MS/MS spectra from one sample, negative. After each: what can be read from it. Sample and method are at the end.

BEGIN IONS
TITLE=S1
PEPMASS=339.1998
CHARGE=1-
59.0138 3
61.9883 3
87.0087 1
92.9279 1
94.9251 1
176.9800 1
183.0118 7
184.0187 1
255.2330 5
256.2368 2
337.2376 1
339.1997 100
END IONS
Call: Probably not a sample metabolite as such: magnesium adduct ion, MgC15H32O5Na-. Observed at 11.9 min. Collision energy 30.

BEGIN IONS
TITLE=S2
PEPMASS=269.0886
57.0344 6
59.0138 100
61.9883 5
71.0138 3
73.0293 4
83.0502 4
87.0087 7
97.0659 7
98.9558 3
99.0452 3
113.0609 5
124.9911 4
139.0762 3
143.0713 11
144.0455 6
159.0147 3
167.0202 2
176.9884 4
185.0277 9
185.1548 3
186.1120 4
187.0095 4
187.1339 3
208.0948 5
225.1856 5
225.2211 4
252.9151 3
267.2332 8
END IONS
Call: By mass alone: 87.0087 C3H3O3-, 59.0138 C2H3O2-, 57.0344 C3H5O-. Formula candidates: C9H17O9- 0.31; C10H21O4S2- 0.10. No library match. The spectrum may be mixed. Observed at 11.9 min. Collision energy 30.

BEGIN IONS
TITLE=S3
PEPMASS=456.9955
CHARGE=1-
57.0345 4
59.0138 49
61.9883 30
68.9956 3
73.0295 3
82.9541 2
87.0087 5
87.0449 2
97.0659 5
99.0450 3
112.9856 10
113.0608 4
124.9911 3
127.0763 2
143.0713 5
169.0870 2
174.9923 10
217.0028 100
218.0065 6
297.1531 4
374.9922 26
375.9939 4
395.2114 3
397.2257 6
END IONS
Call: Reads as metal adduct ion. Observed at 12.0 min. Collision energy 30.

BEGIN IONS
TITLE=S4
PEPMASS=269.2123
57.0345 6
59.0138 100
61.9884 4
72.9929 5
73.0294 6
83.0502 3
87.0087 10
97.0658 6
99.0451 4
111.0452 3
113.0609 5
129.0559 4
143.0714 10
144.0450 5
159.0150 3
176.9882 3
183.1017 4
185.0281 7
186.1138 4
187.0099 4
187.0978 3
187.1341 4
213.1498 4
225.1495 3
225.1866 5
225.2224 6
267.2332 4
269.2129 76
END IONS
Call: Best ion formula, uncertain: C16H29O3-. The spectrum may be mixed. Observed at 12.0 min. Collision energy 30.
Peak formulas, by exact mass: 269.2129 = C16H29O3- (precursor) | 225.2224 = C15H29O- (CO2 lost) | 225.1866 = C14H25O2- (C2H4O lost) | 183.1017 = C10H15O3- (C6H14 lost) | 143.0714 = C7H11O3- | 113.0609 = C6H9O2- | 97.0658 = C6H9O- | 87.0087 = C3H3O3- | 73.0294 = C3H5O2- | 72.9929 = C2HO3- | 59.0138 = C2H3O2- | 57.0345 = C3H5O-

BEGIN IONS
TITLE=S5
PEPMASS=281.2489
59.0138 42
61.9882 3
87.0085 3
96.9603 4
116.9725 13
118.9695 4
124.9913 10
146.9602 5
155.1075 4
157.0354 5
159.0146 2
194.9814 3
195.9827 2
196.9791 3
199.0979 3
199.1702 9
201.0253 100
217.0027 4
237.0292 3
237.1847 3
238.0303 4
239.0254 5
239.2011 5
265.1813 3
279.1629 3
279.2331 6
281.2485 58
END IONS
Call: Likely formula C18H34O2 ([M-H]-, ion C18H33O2-). Some main peaks are unassigned, so the spectrum may be mixed. Observed at 12.0 min. Collision energy 30.

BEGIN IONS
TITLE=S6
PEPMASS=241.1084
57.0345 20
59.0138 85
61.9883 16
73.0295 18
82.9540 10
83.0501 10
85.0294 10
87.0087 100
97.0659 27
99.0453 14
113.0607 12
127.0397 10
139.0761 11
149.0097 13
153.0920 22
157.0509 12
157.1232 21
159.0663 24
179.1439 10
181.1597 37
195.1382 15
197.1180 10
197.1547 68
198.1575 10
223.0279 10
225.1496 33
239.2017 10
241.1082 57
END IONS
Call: Best ion formula, uncertain: C12H17O5-. The spectrum may be mixed. Observed at 12.0 min. Collision energy 30.
Peak formulas, by exact mass: 241.1082 = C12H17O5- (precursor) | 197.1180 = C11H17O3- (CO2 lost) | 159.0663 = C7H11O4- (C5H6O lost) | 157.1232 = C9H17O2- (C3O3 lost) | 157.0509 = C7H9O4- (C5H8O lost) | 153.0920 = C9H13O2- (C3H4O3 lost) | 139.0761 = C8H11O2- | 127.0397 = C6H7O3- | 113.0607 = C6H9O2- | 99.0453 = C5H7O2- | 97.0659 = C6H9O- | 87.0087 = C3H3O3- | 85.0294 = C4H5O2- | 83.0501 = C5H7O- | 73.0295 = C3H5O2- | 59.0138 = C2H3O2- | 57.0345 = C3H5O-

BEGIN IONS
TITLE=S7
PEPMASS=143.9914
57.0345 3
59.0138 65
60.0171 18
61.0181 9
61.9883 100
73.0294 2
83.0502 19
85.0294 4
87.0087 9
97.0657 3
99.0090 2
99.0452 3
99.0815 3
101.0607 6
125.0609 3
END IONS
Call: Probably not a sample metabolite as such: salt cluster ion, C2H3NO5Na-. Observed at 12.0 min. Collision energy 30.

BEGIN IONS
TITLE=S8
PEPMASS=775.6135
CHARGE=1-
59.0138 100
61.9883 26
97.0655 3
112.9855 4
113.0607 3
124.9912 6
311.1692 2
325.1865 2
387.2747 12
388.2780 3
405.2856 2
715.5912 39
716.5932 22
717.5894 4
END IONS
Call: Mass differences fit C2H4O2 to 715.5912. By mass alone: 59.0138 C2H3O2-. No formula scored well. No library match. Observed at 12.0 min. Collision energy 30.

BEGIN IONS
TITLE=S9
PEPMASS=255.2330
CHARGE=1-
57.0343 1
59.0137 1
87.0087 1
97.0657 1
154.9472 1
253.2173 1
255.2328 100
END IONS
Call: Ion formula C16H31O2-; adduct and structure open. Observed at 12.0 min. Collision energy 30.

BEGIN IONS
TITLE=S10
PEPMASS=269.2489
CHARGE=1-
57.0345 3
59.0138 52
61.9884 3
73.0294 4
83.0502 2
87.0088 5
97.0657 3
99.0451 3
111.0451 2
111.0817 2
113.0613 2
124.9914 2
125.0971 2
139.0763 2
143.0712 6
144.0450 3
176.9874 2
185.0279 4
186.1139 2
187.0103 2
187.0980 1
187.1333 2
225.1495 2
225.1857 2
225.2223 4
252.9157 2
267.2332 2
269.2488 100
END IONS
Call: Likely formula C17H34O2 ([M-H]-, ion C17H33O2-). The spectrum may be mixed. Observed at 12.0 min. Collision energy 30.
Peak formulas, by exact mass: 269.2488 = C17H33O2- (precursor) | 225.2223 = C15H29O- (C2H4O lost) | 113.0613 = C6H9O2- | 99.0451 = C5H7O2- | 97.0657 = C6H9O- | 73.0294 = C3H5O2- | 59.0138 = C2H3O2- | 57.0345 = C3H5O-
Structure candidates for C17H34O2 [M-H]-, most likely first: Isopropyl myristate, CCCCCCCCCCCCCC(=O)OC(C)C (0.08) | Pentadecyl acetate, CCCCCCCCCCCCCCCOC(C)=O (0.03) | something else (0.89)

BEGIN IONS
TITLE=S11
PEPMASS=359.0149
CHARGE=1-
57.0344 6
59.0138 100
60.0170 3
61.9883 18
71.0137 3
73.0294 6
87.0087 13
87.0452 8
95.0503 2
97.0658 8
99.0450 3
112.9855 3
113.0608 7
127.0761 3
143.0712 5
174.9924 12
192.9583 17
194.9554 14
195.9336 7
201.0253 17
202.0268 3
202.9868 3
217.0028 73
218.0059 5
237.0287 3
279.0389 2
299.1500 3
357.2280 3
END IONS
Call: By mass alone: 113.0608 C6H9O2-, 97.0658 C6H9O-, 87.0452 C4H7O2-, 87.0087 C3H3O3-, 73.0294 C3H5O2-, 59.0138 C2H3O2-, 57.0344 C3H5O-. No formula scored well. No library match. The spectrum may be mixed. Observed at 12.1 min. Collision energy 30.

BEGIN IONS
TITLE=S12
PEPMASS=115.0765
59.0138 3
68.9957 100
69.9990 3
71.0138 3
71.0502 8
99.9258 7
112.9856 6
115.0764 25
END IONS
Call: Likely formula C6H12O2 ([M-H]-, ion C6H11O2-). Some main peaks are unassigned, so the spectrum may be mixed. Observed at 12.1 min. Collision energy 30.

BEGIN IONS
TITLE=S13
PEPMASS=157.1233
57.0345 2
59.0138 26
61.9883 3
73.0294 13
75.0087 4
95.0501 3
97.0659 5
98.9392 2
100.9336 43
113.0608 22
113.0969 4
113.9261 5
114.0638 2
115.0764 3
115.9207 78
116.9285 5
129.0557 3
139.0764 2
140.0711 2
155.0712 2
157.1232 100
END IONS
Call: Likely formula C9H18O2 ([M-H]-, ion C9H17O2-). Observed at 12.1 min. Collision energy 30.

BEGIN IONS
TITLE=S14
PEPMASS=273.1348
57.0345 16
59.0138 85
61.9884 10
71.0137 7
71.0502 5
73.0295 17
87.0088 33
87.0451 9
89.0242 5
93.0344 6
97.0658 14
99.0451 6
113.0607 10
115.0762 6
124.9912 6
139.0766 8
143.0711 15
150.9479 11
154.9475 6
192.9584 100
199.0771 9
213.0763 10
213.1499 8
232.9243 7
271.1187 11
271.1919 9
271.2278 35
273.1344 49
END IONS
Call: Best ion formula, uncertain: C13H21O6-. The call may need more than this one scan. Observed at 12.1 min. Collision energy 30.
Peak formulas, by exact mass: 273.1344 = C13H21O6- (precursor) | 213.0763 = C10H13O5- (C3H8O lost) | 143.0711 = C7H11O3- | 139.0766 = C8H11O2- | 115.0762 = C6H11O2- | 113.0607 = C6H9O2- | 99.0451 = C5H7O2- | 97.0658 = C6H9O- | 93.0344 = C6H5O- | 89.0242 = C3H5O3- | 87.0451 = C4H7O2- | 87.0088 = C3H3O3- | 73.0295 = C3H5O2- | 71.0502 = C4H7O- | 71.0137 = C3H3O2- | 59.0138 = C2H3O2- | 57.0345 = C3H5O-

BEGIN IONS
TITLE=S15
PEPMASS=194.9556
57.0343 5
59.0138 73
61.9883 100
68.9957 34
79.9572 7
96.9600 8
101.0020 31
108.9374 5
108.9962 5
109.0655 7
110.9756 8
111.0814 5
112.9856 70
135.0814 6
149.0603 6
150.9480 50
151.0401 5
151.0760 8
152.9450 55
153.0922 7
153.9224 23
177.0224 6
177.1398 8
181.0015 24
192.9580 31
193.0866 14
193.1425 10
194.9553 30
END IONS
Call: Mass differences fit C2H2O to 152.9450. No formula scored well. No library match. Observed at 12.1 min. Collision energy 30.

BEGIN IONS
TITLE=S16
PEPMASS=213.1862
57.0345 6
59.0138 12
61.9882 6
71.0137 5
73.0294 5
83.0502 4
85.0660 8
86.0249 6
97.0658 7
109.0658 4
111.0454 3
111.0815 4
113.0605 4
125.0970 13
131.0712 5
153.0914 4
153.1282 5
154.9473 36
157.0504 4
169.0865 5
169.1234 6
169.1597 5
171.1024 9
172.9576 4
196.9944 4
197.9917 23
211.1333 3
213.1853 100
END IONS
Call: Ion formula C13H25O2-; adduct and structure open. The spectrum may be mixed. Observed at 12.1 min. Collision energy 30.

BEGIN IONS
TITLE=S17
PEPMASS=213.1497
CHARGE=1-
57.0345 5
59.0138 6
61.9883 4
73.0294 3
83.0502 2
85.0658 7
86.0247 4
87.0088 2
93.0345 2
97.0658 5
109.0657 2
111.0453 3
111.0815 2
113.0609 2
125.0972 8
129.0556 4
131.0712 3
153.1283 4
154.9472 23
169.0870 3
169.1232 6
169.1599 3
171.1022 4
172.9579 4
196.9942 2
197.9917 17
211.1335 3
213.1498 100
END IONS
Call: Best ion formula, uncertain: C12H21O3-. The spectrum may be mixed. Observed at 12.1 min. Collision energy 30.
Peak formulas, by exact mass: 213.1498 = C12H21O3- (precursor) | 171.1022 = C9H15O3- (C3H6 lost) | 169.1599 = C11H21O- (CO2 lost) | 169.1232 = C10H17O2- (C2H4O lost) | 169.0870 = C9H13O3- (C3H8 lost) | 153.1283 = C10H17O- (C2H4O2 lost) | 131.0712 = C6H11O3- (C6H10 lost) | 129.0556 = C6H9O3- (C6H12 lost) | 125.0972 = C8H13O- (C4H8O2 lost) | 113.0609 = C6H9O2- | 111.0815 = C7H11O- | 111.0453 = C6H7O2- | 109.0657 = C7H9O- | 97.0658 = C6H9O- | 93.0345 = C6H5O- | 87.0088 = C3H3O3- | 85.0658 = C5H9O- | 83.0502 = C5H7O- | 73.0294 = C3H5O2- | 59.0138 = C2H3O2- | 57.0345 = C3H5O-

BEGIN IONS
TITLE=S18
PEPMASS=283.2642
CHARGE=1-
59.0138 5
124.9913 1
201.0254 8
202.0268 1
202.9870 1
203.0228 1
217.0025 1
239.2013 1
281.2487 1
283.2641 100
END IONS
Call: Likely formula C18H36O2 ([M-H]-, ion C18H35O2-). Observed at 12.1 min. Collision energy 30.

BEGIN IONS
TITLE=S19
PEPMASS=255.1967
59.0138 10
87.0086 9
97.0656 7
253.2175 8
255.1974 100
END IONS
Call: Best ion formula, uncertain: C15H27O3-. The spectrum may be mixed. Observed at 12.1 min. Collision energy 30.
Peak formulas, by exact mass: 255.1974 = C15H27O3- (precursor) | 97.0656 = C6H9O- | 87.0086 = C3H3O3- | 59.0138 = C2H3O2-

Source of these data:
Organism or sample type: Homo sapiens
Acquired on: Thermo Q Exactive Orbitrap
Clinical group: healthy control
Treatment: ayahuasca
Material: blood serum
This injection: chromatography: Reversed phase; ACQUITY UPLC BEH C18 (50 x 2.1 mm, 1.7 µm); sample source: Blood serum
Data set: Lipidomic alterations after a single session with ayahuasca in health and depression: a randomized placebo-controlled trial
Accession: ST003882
